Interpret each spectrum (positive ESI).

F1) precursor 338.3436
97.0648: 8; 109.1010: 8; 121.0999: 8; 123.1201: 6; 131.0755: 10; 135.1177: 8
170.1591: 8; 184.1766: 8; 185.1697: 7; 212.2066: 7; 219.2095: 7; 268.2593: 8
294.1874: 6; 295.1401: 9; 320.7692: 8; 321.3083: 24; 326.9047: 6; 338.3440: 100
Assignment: Ion formula C22H44NO+; adduct and structure open. This scan alone may not settle the call. RT 459 s.

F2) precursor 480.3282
83.0873: 10; 89.0580: 15; 95.0809: 9; 103.0807: 10; 109.1019: 11 <C8H13+>; 133.0460: 10
133.0856: 23; 144.0762: 10; 155.1008: 11; 171.1340: 23; 206.1181: 9 <C12H16NO2+>; 215.1485: 10
227.1971: 12; 279.1473: 9; 284.2706: 10; 311.2563: 14 <C19H35O3+>; 311.2942: 100 <C20H39O2+>; 312.2977: 17
Assignment: Tentative composition C27H46NO6+. This scan alone may not settle the call. RT 471 s.

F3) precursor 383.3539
81.0715: 4; 95.0852: 8 <C7H11+>; 99.1160: 5 <C7H15+>; 109.1012: 100 <C8H13+>; 127.1090: 8; 133.1002: 4
137.1323: 4 <C10H17+>; 169.1558: 4; 194.2008: 4; 204.1804: 3; 239.2395: 19; 263.2611: 4
322.3210: 4; 324.8585: 4; 338.3401: 14; 365.3443: 7; 381.2364: 4; 381.3531: 3
Assignment: Ion C24H47O3+, likely [M+H]+ of C24H46O3; structure open. RT 467 s.

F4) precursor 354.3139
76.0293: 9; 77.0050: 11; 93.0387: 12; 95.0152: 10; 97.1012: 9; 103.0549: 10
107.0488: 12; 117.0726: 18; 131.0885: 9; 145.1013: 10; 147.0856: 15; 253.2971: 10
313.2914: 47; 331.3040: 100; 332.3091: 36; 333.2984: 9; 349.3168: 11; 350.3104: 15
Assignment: Fragments with one fitting formula: 145.1013 C11H13+, 103.0549 C8H7+, 97.1012 C7H13+. RT 463 s.

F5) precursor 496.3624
89.0610: 18; 99.0788: 17; 113.1332: 11 <C8H17+>; 124.0793: 16; 133.0865: 100; 166.0874: 10
171.1232: 12; 175.1434: 10; 177.1121: 32; 243.1259: 11 <C15H17NO2+•>; 254.1437: 20; 255.2293: 11
283.1779: 14 <C15H25NO4+•>; 283.2637: 33 <C18H35O2+>; 285.2691: 16; 313.3179: 10; 494.3536: 10; 494.5545: 14
Assignment: Tentative composition C28H50NO6+. RT 458 s.

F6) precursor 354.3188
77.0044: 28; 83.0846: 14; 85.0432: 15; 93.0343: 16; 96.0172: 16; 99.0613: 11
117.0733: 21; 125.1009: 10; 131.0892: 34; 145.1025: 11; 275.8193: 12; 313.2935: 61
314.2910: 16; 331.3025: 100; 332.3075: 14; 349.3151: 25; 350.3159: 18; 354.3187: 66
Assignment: Fragments with one fitting formula: 93.0343 C6H5O+, 83.0846 C6H11+. RT 452 s.

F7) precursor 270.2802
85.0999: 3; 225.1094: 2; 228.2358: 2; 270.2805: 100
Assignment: Tentative composition C17H36NO+. This scan alone may not settle the call. RT 457 s.

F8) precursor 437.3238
98.9835: 20; 116.9943: 6; 123.1157: 2 <C9H15+>; 125.1102: 1; 131.0723: 2; 157.1202: 1
191.1852: 1; 192.0909: 1; 210.9931: 2; 229.0051: 1; 277.1911: 2; 349.4283: 1
357.1145: 1; 377.2791: 2; 412.1875: 1; 434.2945: 2; 435.3006: 2; 437.3239: 100 <C24H46NaO5+ precursor>
Assignment: Tentative composition C24H46NaO5+. Another ion of the same compound would help confirm this. RT 463 s.

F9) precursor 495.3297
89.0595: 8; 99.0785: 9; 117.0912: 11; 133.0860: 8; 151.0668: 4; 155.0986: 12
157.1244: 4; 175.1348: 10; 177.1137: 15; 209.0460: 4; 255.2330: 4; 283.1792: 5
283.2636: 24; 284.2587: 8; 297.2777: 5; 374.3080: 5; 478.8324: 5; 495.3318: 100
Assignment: Tentative composition C28H47O7+. This scan alone may not settle the call. RT 456 s.

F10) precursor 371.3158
85.1042: 12; 95.0848: 9 <C7H11+>; 97.0991: 11; 119.0903: 14; 126.1362: 8; 135.1150: 11
153.0029: 9; 161.1179: 11 <C8H17O3+>; 165.1636: 11 <C12H21+>; 201.1524: 9; 233.1127: 8; 284.0341: 10
286.0113: 9; 309.2784: 100 <C20H37O2+ (loss of C2H6O2)>; 310.2782: 19; 337.1471: 9; 355.0726: 14; 358.2488: 12
Assignment: Tentative composition C22H43O4+. RT 464 s.

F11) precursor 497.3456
87.0446: 12 <C4H7O2+>; 89.0597: 22; 117.0888: 4; 124.0820: 4; 133.0867: 34; 134.0830: 3
155.0981: 4; 177.1112: 10; 199.1288: 2; 221.1349: 4; 244.1319: 3; 267.2682: 4 <C18H35O+>
311.2954: 100 <C20H39O2+>; 312.2974: 23; 313.2992: 3; 494.3167: 7; 495.3171: 3; 497.3450: 63 <C26H50NaO7+ precursor>
Assignment: Tentative composition C26H50NaO7+. RT 470 s.

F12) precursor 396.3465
81.0722: 4; 86.0958: 92 <C5H12N+>; 87.0982: 10; 97.1016: 4 <C7H13+>; 107.0514: 5; 132.1015: 100 <C6H14NO2+>
135.1130: 4; 145.1045: 4; 163.1509: 5; 221.8577: 5; 247.2482: 7; 275.3410: 5
299.1624: 5; 312.3004: 4; 350.3448: 12; 353.2100: 4; 378.3395: 5; 396.3453: 23 <C24H46NO3+ precursor>
Assignment: Tentatively the lipid FA 18:1 amide of leucine (C24H45NO3, [M+H]+). This scan alone may not settle the call. RT 457 s.

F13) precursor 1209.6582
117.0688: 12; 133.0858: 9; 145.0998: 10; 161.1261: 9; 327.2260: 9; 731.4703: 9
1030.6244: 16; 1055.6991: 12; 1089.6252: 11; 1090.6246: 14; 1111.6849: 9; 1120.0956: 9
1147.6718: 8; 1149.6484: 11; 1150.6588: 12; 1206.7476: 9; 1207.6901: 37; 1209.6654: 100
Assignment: Mass differences fit H3PO4 to 1111.6849. RT 469 s.

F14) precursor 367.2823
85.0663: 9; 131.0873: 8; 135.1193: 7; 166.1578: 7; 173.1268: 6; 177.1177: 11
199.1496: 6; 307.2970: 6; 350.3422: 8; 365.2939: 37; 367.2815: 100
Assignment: Tentative composition C20H40NaO4+. This scan alone may not settle the call. RT 458 s.

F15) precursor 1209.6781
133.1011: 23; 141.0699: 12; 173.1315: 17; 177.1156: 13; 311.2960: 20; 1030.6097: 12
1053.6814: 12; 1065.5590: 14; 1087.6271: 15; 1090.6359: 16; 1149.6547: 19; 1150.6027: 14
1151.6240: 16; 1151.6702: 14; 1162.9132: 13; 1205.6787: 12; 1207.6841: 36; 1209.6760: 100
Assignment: Mass differences fit C3H9N to 1150.6027, C2H4O2 to 1149.6547. Fragments with one fitting formula: 141.0699 C11H9+. RT 465 s.

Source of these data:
Sample origin: Homo sapiens
Acquired on: maXis
Study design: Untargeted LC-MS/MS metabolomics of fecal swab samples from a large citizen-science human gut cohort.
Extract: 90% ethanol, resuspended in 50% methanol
Clinical group: unhealthy (not otherwise specified)
Material: feces
Data set: AmericanGut3K dataset
